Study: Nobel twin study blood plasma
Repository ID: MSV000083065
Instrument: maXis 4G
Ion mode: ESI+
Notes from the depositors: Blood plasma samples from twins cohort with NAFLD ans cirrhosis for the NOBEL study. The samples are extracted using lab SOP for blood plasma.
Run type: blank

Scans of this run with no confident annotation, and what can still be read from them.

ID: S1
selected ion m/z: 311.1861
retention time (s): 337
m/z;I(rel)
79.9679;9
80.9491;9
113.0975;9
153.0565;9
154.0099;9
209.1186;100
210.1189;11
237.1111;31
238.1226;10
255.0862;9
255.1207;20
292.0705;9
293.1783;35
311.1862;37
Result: Best ion formula, uncertain: C17H27O5+. A better scan would help confirm this.

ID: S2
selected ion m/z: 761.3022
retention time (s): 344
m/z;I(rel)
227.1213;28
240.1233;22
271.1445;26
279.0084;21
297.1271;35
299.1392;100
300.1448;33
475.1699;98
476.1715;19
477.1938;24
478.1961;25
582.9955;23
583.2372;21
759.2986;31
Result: Ion C39H45N4O12+, likely [M+H]+ of C39H44N4O12; structure open. Likely class: Tetrapyrroles and derivatives.
Assigned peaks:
- 240.1233: C12H18NO4+
- 271.1445: C16H19N2O2+
- 299.1392: C17H19N2O3+
- 475.1699: C18H27N4O11+
Chance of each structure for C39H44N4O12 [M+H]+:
- Bilirubin glucuronide, C=CC1=C(C)C(=Cc2[nH]c(Cc3[nH]c(C=C4NC(=O)C(C)=C4C=C)c(C)c3CCC(=O)O)c(CCC(=O)OC3OC(C(=O)O)C(O)C(O)C3O)c2C)NC1=O 20%
- mono(glucosyluronic acid)bilirubin, C=CC1=C(C)C(=Cc2[nH]c(Cc3[nH]c(C=C4NC(=O)C(C)=C4C=C)c(C)c3CCC(=O)OC3OC(C(=O)O)C(O)C(O)C3O)c(CCC(=O)O)c2C)NC1=O 13%
- C=CC1=C(C)C(=Cc2[nH]c(Cc3[nH]c(C=C4NC(=O)C(C)=C4C=C)c(C)c3CCC(=O)O)c(CCC(=O)OC3C(O)OC(C(=O)O)C(O)C3O)c2C)NC1=O 7%
- C=CC1=C(C)C(=Cc2[nH]c(Cc3[nH]c(C=C4NC(=O)C(C)=C4C=C)c(C)c3CCC(=O)OC3C(O)C(O)OC(C(=O)O)C3O)c(CCC(=O)O)c2C)NC1=O 5%
- other 55%

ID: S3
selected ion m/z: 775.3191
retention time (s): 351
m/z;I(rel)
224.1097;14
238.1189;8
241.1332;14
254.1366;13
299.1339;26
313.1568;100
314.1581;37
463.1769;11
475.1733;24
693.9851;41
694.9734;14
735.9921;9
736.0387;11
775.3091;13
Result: Ion C40H47N4O12+, likely [M+H]+ of C40H46N4O12; structure open. Likely class: Tetrapyrroles and derivatives.
Assigned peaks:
- 238.1189: C11H16N3O3+
- 241.1332: C15H17N2O+
- 254.1366: C8H20N3O6+
- 299.1339: C11H23O9+
- 313.1568: C18H21N2O3+
- 475.1733: C23H27N2O9+
Chance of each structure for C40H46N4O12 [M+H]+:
- C=CC1=C(C)C(=Cc2[nH]c(Cc3[nH]c(C=C4NC(=O)C(C)=C4C=C)c(C)c3CCCC(=O)O)c(CCC(=O)OC3C(O)OC(C(=O)O)C(O)C3O)c2C)NC1=O (in silico) 4%
- C=CC1=C(C)C(=Cc2[nH]c(Cc3[nH]c(C=C4NC(=O)C(C)=C4C=C)c(C)c3CCC(=O)OC3OC(C(=O)O)C(O)C(O)C3O)c(CCCC(=O)O)c2C)NC1=O (in silico) 3%
- C=CC1=C(C)C(=Cc2[nH]c(Cc3[nH]c(C=C4NC(=O)C(C)=C4C=C)c(C)c3CCCC(=O)O)c(CCC(=O)OC3OC(C(=O)O)C(O)C(O)C3O)c2C)NC1=O (in silico) 3%
- other 90%

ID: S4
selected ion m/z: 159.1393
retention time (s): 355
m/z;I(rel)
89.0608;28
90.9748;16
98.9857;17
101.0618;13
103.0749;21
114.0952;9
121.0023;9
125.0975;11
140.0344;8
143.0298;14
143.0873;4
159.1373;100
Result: Small ions: 89.0608 C4H9O2+. Often a marker: 89.0608 (polyethylene glycol unit); isomers are possible.

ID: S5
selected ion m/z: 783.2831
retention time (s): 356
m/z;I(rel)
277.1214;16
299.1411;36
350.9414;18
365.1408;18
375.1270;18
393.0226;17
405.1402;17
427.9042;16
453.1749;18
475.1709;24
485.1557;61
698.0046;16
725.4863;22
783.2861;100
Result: Best ion formula, uncertain: C39H44N4NaO12+. A better scan would help confirm this.
Assigned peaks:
- 277.1214: C17H18NaO2+
- 783.2861: C39H44N4NaO12+ (precursor)

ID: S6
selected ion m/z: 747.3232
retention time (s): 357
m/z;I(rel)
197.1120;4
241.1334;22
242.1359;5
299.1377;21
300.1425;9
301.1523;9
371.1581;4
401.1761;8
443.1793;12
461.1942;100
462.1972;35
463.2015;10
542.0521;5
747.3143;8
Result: Formula candidates: C40H51N4O6S2+ (94% of fragment height).

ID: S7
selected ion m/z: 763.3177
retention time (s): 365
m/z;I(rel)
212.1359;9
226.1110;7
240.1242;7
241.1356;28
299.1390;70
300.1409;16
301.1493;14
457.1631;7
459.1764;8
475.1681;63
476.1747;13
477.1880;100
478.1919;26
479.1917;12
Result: Best ion formula, uncertain: C39H47N4O12+. Likely class: Tetrapyrroles and derivatives.
Assigned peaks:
- 240.1242: C12H18NO4+
- 241.1356: C15H17N2O+
- 299.1390: C17H19N2O3+
- 457.1631: C23H25N2O8+
- 475.1681: C18H27N4O11+
- 477.1880: C23H29N2O9+
Chance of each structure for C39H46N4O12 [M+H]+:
- C=CC1=C(C)C(=Cc2[nH]c(Cc3[nH]c(C=C4NC(=O)C(C)=C4C=C)c(C)c3CCC(=O)OOC3OC(CO)C(O)C(O)C3O)c(CCC(=O)O)c2C)NC1=O 7%
- C=CC1=C(C)C(=O)NC1=Cc1[nH]c(Cc2[nH]c(C=C3NC(=O)C(C)=C3C=C)c(C)c2CCC(=O)OOC2OC(CO)C(O)C(O)C2O)c(CCC(=O)O)c1C 5%
- C=CC1=C(C)C(=Cc2[nH]c(Cc3[nH]c(C=C4NC(=O)C(C=C)=C4C)c(C)c3CCC(=O)OOC3OC(CO)C(O)C(O)C3O)c(CCC(=O)O)c2C)NC1=O 4%
- other 84%

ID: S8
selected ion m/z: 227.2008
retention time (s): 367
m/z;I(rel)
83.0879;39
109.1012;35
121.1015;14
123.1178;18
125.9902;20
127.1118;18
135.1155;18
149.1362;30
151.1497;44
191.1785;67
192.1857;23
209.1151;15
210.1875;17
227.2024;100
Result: Composition C14H27O2+; not identified further.

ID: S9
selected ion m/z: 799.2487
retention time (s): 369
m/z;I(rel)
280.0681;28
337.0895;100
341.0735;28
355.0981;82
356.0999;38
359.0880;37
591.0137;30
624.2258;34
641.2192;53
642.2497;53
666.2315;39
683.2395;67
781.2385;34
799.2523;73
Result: Precursor loses H2O to 781.2385.

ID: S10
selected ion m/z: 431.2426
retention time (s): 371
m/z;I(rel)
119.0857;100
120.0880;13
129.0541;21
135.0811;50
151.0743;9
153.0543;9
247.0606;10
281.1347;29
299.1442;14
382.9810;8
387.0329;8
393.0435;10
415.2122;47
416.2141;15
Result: Best ion formula, uncertain: C25H35O6+.
Assigned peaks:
- 119.0857: C9H11+
- 129.0541: C6H9O3+
- 135.0811: C9H11O+
- 153.0543: C8H9O3+
- 247.0606: C13H11O5+
- 299.1442: C22H19O+
- 415.2122: C24H31O6+

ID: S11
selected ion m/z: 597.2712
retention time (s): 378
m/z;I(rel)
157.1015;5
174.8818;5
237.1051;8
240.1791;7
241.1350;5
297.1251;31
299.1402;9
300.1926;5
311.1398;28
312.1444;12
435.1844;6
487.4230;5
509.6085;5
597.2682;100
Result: Small ions: 157.1015 C12H13+.

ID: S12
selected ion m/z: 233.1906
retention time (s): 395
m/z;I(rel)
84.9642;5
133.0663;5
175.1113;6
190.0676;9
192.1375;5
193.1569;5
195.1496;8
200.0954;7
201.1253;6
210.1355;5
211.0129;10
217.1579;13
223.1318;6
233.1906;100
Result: Best ion formula, uncertain: C16H25O+. This spectrum alone may not be enough to confirm it.

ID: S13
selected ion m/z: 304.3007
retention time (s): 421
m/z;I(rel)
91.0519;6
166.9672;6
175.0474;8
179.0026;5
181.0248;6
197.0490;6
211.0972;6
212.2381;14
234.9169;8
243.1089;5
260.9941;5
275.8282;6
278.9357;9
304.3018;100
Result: Best ion formula, uncertain: C21H38N+.

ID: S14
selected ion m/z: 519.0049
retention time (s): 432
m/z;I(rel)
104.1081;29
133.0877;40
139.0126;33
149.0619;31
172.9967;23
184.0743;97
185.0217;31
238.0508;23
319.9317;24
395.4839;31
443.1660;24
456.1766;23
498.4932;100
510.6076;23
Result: Small ions: 104.1081 C5H14NO+. Often a marker: 104.1081 (choline); isomers are possible.

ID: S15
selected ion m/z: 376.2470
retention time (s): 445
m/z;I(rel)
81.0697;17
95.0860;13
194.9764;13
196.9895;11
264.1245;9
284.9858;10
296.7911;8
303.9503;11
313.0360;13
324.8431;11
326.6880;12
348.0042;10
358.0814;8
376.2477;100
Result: Composition C20H35NNaO4+; not identified further. This ion alone may not settle the call.
